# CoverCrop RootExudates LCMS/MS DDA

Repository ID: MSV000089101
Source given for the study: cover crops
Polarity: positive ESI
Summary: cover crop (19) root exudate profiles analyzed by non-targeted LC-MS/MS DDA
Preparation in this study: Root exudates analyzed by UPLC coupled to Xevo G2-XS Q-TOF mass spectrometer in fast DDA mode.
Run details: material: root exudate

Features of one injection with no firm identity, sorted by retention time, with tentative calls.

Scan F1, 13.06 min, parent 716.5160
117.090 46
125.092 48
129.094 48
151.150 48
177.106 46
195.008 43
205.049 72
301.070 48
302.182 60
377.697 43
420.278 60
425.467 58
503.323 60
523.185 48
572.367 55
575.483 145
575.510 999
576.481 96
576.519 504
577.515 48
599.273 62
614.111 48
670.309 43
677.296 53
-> Ion formula probably C39H75NO8P+.

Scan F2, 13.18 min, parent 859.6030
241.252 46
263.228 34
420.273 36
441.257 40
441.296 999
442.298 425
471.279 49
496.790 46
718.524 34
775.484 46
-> Ion formula probably C52H84NaO8+. This scan alone may not settle the call. (p = 0.82).
Annotated peaks: 241.252 = C16H33O+

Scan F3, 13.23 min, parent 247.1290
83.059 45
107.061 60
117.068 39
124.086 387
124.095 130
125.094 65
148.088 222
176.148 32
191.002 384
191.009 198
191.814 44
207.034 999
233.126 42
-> Reads as siloxane background ion. (p = 0.95)

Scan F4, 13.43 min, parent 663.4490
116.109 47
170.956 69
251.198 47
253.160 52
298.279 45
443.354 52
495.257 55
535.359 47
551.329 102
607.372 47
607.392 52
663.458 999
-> Tentatively Tris(2,4-di-tert-butylphenyl)phosphate, CC(C)(C)c1ccc(OP(=O)(Oc2ccc(C(C)(C)C)cc2C(C)(C)C)Oc2ccc(C(C)(C)C)cc2C(C)(C)C)c(C(C)(C)C)c1 (C42H63O4P, [M+H]+).

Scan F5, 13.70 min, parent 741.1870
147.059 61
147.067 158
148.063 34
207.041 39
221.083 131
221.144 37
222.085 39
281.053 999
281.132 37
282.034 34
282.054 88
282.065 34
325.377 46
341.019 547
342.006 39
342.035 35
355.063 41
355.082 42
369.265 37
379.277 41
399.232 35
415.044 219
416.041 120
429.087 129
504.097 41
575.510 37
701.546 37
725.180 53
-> Reads as siloxane background ion. This scan alone may not settle the call. (p = 0.93)

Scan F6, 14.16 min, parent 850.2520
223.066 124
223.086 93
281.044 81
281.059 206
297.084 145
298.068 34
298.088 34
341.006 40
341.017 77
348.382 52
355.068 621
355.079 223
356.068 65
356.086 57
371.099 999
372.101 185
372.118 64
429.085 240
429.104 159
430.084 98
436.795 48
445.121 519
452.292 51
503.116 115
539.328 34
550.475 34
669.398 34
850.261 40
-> Reads as siloxane background ion. This scan alone may not settle the call. (p = 0.93)

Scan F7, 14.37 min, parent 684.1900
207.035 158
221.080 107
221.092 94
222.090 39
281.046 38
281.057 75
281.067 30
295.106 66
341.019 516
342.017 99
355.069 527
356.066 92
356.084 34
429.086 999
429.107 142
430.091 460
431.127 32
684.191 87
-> Reads as siloxane background ion. (p = 0.95)

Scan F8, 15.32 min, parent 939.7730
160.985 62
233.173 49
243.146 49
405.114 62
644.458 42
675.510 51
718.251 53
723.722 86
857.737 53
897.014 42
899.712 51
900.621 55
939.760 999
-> Ion formula probably C63H103O5+. This scan alone may not settle the call.
